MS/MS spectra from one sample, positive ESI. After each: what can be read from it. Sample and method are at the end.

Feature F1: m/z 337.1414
ions = [(120.081, 100.0, "C8H10N+"), (86.097, 65.1, "C5H12N+"), (72.081, 60.6, "C4H10N+"), (84.081, 54.5, "C5H10N+"), (129.102, 51.0, "C6H13N2O+"), (159.113, 44.7, "C7H15N2O2+ (loss of C9H6O4)"), (70.065, 36.1, "C4H8N+"), (116.071, 26.4, "C5H10NO2+"), (188.071, 24.9, "C11H10NO2+ (loss of C5H11NO4)"), (136.076, 23.9, "C8H10NO+")]
-> Tentative composition C16H21N2O6+. A better scan would help confirm this. RT = 1.0 min

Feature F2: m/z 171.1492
ions = [(171.149, 100.0, "C9H19N2O+ (precursor)"), (89.071, 77.6, "C3H9N2O+ (loss of C6H10)"), (72.045, 52.2, "C3H6NO+ (loss of C6H13N)"), (148.977, 48.2), (154.086, 40.2), (130.967, 24.0), (125.061, 23.3), (150.014, 22.8), (111.044, 18.1), (72.081, 18.0, "C4H10N+ (loss of C5H9NO)")]
-> Ion C9H19N2O+, likely [M+H]+ of C9H18N2O; structure open. RT = 1.1 min

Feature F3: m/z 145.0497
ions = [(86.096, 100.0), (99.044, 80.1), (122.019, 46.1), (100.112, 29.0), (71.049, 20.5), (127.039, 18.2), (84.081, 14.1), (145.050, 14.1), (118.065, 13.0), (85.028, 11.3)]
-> Mass differences fit H2O to 127.039, CH2O2 to 99.044, C2H4O2 to 85.028, C2H2O3 to 71.049. By mass alone: 85.028 C4H5O2+. No formula scored well. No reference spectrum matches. RT = 1.0 min

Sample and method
Organism: Mus musculus
MS platform: Q-Exactive
Preparation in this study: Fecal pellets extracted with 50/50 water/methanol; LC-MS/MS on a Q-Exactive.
Dose: 4 weeks
Material: feces
Latitude and longitude as deposited: 32.84 N, 117.26 W
Extract: 50/50 water/methanol
Medium: high-fat diet
Cage: 12
Treatment: room air control
Time: collection 1
Genotype: LDLR knockout
Setting: On counter
Data set: Mouse Fecal Metabolites
Repository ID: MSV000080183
